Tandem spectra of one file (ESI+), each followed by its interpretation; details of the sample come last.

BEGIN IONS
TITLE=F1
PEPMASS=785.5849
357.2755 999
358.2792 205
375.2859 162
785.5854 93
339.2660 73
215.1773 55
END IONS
Best ion formula, uncertain: C48H79O8+. The selected precursor is its M+2 isotope peak. Elutes at 315 s.

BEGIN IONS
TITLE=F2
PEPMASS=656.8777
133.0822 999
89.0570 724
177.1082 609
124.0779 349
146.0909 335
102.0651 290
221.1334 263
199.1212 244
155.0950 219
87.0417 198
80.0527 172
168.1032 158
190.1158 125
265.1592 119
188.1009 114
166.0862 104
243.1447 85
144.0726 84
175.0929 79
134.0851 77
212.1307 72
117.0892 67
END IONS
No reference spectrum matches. No confident formula. Low-mass fragments fit 168.1032 C9H14NO2+, 102.0651 C3H8N3O+. Elutes at 263 s.

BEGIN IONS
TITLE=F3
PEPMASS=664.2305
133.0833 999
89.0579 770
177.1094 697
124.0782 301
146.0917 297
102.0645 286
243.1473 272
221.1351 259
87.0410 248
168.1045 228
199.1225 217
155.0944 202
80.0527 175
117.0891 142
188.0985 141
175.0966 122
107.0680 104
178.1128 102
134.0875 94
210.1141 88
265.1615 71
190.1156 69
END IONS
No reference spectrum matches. No confident formula. Low-mass fragments fit 146.0917 C5H12N3O2+. Elutes at 264 s.

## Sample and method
Sample origin: Homo sapiens
Mass spectrometer: impact
Extract: ethanol-water (9:1)
Clinical group: healthy
Time: day 6
Material: feces
Method: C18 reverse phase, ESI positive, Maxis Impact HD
Title: Malawi Legume Study
Tags: Stool, metabolomics
